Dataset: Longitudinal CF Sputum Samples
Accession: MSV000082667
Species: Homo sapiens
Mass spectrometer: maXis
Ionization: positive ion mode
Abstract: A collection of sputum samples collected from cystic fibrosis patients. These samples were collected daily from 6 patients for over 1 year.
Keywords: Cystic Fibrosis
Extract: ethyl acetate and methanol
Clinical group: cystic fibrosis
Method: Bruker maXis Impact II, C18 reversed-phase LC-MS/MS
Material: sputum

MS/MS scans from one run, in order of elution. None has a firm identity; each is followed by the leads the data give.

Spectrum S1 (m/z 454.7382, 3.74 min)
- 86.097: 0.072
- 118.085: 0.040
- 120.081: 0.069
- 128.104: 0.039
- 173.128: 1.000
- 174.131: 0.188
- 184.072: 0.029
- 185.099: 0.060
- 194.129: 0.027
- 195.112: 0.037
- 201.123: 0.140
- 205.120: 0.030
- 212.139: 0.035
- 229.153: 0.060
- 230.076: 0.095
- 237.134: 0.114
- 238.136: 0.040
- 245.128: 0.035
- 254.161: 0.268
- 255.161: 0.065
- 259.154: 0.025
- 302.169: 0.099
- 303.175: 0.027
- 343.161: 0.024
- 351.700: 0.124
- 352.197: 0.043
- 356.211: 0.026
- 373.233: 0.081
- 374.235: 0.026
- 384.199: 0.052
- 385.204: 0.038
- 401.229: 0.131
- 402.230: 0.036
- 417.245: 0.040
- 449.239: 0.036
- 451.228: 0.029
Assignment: Fragments with one fitting formula: 120.081 C8H10N+, 86.097 C5H12N+.

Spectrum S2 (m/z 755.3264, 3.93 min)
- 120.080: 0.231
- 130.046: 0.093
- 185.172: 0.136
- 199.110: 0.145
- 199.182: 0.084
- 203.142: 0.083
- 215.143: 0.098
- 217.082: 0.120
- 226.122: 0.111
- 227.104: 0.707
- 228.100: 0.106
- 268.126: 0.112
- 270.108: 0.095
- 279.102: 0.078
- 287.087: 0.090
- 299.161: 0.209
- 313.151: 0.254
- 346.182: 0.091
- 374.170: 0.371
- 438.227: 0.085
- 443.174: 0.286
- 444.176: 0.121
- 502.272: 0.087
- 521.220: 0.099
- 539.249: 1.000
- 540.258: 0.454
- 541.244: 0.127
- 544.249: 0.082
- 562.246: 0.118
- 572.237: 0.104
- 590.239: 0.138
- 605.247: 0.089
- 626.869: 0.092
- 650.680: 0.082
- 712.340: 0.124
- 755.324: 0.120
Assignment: Likely formula C36H46N6O12 ([M+H]+, ion C36H47N6O12+). Class: Polypeptides. This scan alone may not settle the call.
Annotated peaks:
- 120.080 C8H10N+
- 199.182 C11H23N2O+
- 203.142 C14H19O+
- 215.143 C15H19O+
- 226.122 C15H16NO+
- 268.126 C7H18N5O6+
- 270.108 C11H16N3O5+
- 279.102 C18H15O3+
- 755.324 C36H47N6O12+ (precursor)

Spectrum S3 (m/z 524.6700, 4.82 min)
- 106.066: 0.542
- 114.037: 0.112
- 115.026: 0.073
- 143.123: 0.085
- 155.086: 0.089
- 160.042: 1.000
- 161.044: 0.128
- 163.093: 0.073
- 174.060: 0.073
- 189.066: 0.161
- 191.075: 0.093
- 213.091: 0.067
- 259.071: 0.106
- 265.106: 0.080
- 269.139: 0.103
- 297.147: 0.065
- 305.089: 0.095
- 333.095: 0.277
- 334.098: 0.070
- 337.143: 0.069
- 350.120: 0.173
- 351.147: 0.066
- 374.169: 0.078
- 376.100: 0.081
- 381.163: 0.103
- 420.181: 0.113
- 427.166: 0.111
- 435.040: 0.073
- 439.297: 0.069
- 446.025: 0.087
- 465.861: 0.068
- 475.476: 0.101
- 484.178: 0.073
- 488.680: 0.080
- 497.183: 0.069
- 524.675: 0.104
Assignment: Fragments with one fitting formula: 155.086 C12H11+, 106.066 C7H8N+.

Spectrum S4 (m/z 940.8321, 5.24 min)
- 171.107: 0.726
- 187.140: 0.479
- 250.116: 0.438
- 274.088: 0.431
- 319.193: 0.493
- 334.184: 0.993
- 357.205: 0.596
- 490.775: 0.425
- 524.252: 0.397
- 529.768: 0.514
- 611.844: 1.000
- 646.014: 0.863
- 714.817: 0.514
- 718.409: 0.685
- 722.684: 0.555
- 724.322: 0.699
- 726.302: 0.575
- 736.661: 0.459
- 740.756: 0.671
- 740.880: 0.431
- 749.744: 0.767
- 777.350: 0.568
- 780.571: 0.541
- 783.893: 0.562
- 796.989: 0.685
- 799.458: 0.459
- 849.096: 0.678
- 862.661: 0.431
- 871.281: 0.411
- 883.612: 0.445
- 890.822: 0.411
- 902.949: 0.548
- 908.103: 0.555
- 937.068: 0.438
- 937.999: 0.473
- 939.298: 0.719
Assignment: Best ion formula, uncertain: C60H110NO6+. Much of the strong signal is not assigned to this ion.

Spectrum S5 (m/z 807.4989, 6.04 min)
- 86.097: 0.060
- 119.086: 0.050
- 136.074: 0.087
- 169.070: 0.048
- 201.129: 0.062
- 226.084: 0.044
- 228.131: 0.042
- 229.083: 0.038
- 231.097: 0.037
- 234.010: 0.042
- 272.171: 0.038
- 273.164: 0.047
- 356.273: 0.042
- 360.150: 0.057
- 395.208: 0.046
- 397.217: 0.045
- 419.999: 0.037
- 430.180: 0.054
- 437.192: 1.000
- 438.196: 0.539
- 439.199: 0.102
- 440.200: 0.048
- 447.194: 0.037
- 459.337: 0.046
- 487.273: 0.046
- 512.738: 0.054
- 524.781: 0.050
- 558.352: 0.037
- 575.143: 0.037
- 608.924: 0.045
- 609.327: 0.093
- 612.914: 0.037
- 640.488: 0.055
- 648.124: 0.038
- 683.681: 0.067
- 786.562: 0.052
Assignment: Best ion formula, uncertain: C46H72NaO10+. This scan alone may not settle the call.
Annotated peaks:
- 119.086 C9H11+
- 169.070 C5H13O6+
- 201.129 C14H17O+
- 273.164 C21H21+
- 395.208 C21H31O7+
- 487.273 C28H39O7+

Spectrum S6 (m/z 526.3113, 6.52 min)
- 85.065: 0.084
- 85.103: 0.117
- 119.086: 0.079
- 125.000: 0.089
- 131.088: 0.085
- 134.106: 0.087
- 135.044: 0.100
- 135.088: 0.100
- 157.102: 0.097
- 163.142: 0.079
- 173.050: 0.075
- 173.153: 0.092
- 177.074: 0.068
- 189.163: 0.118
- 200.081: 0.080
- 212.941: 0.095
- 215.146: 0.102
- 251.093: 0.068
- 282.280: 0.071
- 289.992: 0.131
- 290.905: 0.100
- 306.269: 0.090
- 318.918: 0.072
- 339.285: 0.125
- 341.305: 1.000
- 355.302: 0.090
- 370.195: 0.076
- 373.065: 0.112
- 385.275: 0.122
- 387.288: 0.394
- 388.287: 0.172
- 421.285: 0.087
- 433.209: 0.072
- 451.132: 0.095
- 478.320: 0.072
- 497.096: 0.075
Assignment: Best ion formula, uncertain: C24H49NO9P+. Class: Glycerophospholipids.
Annotated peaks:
- 85.065 C5H9O+
- 119.086 C9H11+
- 125.000 C2H6O4P+
- 135.044 C8H7O2+
- 157.102 C12H13+
- 173.153 C10H21O2+
- 189.163 C14H21+
- 212.941 C3H2O9P+
- 251.093 C13H15O5+
- 282.280 C18H36NO+
- 341.305 C21H41O3+
- 370.195 C15H33NO7P+

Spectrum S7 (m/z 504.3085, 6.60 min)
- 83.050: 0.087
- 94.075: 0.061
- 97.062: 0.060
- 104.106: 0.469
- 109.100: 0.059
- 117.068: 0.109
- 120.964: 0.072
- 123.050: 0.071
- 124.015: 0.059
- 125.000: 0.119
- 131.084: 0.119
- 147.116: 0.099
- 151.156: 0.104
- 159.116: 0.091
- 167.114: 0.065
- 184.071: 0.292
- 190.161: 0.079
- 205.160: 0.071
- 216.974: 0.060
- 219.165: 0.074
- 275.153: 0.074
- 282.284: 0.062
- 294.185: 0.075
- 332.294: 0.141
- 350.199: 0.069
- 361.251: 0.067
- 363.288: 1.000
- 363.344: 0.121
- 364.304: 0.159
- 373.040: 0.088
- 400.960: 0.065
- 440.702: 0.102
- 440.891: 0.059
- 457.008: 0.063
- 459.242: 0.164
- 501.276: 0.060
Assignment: Best ion formula, uncertain: C25H47NO7P+. Class: Glycerophospholipids.
Annotated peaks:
- 83.050 C5H7O+
- 104.106 C5H14NO+
- 109.100 C8H13+
- 124.015 C2H7NO3P+
- 125.000 C2H6O4P+
- 147.116 C11H15+
- 159.116 C12H15+
- 332.294 C22H38NO+
- 361.251 C19H38O4P+
- 363.288 C23H39O3+

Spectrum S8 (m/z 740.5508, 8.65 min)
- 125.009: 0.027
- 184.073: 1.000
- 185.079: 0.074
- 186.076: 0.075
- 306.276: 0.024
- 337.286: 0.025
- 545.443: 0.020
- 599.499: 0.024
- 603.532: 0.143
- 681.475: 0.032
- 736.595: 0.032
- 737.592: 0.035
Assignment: Best ion formula, uncertain: C40H80NNaO7P+. This scan alone may not settle the call.

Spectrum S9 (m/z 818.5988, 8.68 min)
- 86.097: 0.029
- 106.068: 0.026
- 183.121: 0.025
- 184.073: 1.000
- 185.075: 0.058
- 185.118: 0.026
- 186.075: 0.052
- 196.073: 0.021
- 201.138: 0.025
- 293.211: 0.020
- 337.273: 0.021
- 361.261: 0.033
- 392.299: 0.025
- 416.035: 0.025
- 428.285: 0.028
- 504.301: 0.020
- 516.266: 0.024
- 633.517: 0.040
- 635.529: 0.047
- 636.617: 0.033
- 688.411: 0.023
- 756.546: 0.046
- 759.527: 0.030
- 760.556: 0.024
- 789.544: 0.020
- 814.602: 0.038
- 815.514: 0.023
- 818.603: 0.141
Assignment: A weak lead: PC O-40:7, C48H84NO7P, [M+H]+. This scan alone may not settle the call.
Annotated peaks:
- 633.517 C36H74O6P+
- 818.603 C48H85NO7P+ (precursor)

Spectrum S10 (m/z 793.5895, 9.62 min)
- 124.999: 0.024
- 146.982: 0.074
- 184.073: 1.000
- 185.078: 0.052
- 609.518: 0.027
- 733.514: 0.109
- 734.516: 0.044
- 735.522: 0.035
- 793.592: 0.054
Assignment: A weak lead: PC O-38:6, C46H82NO7P, [M+H]+. The selected precursor is its M+1 isotope peak.

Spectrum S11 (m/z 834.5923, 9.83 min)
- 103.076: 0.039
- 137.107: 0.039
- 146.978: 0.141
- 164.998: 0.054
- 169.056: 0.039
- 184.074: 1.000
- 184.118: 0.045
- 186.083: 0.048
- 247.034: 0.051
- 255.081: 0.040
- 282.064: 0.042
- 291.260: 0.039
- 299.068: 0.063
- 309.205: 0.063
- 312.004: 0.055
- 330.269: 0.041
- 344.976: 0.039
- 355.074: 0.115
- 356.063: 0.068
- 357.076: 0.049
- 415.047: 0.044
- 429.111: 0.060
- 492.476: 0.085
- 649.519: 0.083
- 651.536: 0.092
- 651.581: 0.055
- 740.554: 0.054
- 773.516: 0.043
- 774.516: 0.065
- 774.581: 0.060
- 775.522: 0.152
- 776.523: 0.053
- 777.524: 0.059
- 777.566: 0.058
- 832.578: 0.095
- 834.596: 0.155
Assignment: Likely the lipid PC 40:6 (C48H84NO8P, [M+H]+).
Annotated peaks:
- 247.034 C9H12O6P+
- 255.081 C19H11O+
- 309.205 C18H29O4+
- 492.476 C32H62NO2+
- 651.581 C41H80O3P+
- 740.554 C42H79NO7P+
- 774.581 C46H81NO6P+
- 775.522 C45H76O8P+
- 834.596 C48H85NO8P+ (precursor)

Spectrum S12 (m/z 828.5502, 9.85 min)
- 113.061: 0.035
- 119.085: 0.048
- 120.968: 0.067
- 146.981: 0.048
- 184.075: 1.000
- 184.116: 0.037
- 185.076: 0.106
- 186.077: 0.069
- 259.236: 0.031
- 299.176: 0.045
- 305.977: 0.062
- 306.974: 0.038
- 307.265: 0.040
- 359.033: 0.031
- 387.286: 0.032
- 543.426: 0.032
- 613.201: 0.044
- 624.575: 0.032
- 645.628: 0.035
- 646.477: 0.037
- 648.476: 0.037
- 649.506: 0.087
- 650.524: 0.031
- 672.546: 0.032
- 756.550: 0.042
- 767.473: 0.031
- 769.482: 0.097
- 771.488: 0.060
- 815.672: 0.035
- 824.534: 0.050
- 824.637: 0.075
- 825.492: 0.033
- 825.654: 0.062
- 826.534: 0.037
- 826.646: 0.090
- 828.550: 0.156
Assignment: Best ion formula, uncertain: C48H79NO8P+.
Annotated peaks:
- 119.085 C9H11+
- 120.968 C2H2O4P+
- 769.482 C45H70O8P+
- 771.488 C45H72O8P+
- 828.550 C48H79NO8P+ (precursor)

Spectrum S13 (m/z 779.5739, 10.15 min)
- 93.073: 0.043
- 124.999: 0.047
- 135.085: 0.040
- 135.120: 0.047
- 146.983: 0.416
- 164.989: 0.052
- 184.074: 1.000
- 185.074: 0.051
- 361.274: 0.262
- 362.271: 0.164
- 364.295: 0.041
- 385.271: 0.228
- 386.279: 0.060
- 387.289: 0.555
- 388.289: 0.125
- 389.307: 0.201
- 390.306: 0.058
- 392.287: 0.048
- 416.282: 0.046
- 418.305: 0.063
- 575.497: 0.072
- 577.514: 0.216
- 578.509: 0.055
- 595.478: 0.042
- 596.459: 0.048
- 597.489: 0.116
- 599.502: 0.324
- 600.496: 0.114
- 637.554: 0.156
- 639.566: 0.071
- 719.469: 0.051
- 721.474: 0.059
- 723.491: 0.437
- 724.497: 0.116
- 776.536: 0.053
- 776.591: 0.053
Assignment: Best ion formula, uncertain: C45H81NO7P+.

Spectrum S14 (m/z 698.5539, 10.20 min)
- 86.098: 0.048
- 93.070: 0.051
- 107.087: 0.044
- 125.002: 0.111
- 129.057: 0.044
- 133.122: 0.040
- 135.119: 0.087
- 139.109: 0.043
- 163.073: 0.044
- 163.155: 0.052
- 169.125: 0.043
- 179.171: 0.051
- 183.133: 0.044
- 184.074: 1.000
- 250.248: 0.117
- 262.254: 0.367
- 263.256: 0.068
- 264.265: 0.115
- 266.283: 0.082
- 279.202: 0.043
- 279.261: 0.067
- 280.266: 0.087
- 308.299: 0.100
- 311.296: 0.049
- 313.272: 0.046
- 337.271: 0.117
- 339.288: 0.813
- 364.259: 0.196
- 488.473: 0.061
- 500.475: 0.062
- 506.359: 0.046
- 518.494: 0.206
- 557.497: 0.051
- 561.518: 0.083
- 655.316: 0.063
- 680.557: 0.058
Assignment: Neutral losses: C6H12O6 to 518.494. Fragments with one fitting formula: 163.155 C6H19N4O+, 93.070 C7H9+.

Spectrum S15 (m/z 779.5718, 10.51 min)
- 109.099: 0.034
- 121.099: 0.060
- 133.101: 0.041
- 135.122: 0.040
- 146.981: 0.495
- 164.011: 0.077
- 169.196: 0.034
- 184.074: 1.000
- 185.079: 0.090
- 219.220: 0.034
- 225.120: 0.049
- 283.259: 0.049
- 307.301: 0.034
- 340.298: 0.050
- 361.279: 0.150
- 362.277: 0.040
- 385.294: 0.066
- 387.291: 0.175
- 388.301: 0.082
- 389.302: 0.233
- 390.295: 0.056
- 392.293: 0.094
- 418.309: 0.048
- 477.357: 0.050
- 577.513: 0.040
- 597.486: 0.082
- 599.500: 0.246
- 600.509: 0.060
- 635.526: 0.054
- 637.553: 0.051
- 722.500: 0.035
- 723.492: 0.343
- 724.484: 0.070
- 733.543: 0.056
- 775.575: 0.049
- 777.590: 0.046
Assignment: Best ion formula, uncertain: C45H81NO7P+.
